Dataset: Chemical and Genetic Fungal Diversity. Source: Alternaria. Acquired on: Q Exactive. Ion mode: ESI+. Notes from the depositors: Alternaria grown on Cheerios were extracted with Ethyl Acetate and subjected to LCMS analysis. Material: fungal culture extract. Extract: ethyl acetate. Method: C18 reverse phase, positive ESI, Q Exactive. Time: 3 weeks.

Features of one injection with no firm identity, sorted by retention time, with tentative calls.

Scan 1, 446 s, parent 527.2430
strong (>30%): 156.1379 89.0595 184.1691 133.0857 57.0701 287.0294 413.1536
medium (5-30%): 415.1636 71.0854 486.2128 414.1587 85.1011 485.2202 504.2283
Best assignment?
By mass alone: 156.1379 C9H18NO+, 133.0857 C6H13O3+, 89.0595 C4H9O2+, 71.0854 C5H11+, 57.0701 C4H9+. Ranked ion formulas (unconfirmed): C21H39N2O13+ 0.30.

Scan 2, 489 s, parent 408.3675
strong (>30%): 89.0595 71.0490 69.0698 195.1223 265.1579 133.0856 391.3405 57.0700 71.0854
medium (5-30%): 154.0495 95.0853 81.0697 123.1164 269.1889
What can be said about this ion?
Mass differences fit NH3 to 391.3405. Tentatively 2-[2-[2-(2-tetradecoxyethoxy)ethoxy]ethoxy]ethanol, CCCCCCCCCCCCCCOCCOCCOCCOCCO or a related isomer (C22H46O5, [M+NH4]+). This scan alone may not settle the call.
Structure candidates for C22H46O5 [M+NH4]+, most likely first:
  2-[2-[2-(2-tetradecoxyethoxy)ethoxy]ethoxy]ethanol, CCCCCCCCCCCCCCOCCOCCOCCOCCO: 0.61
  none of these: 0.39

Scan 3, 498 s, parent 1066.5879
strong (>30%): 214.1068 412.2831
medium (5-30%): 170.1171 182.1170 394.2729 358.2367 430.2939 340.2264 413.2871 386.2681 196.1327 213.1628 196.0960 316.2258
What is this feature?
By mass alone: 170.1171 C9H16NO2+.

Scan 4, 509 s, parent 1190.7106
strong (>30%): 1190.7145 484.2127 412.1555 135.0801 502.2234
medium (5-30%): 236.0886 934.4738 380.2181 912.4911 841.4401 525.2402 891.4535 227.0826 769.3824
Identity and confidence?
By mass alone: 135.0801 C9H11O+.

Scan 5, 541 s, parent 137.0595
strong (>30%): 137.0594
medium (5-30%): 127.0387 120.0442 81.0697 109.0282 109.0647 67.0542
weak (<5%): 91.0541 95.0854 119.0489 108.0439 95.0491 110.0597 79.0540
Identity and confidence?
Mass differences fit H2O to 119.0489, CO to 109.0647, C2H4 to 109.0282, CH2O2 to 91.0541. Ion formula C8H9O2+; adduct and structure open.

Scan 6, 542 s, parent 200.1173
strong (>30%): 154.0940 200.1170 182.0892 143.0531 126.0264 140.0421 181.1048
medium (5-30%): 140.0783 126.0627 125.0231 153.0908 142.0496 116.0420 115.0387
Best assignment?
By mass alone: 153.0908 C9H13O2+.

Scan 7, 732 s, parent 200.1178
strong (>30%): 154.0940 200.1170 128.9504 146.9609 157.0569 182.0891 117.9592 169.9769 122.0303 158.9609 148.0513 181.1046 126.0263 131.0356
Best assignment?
Unassigned.
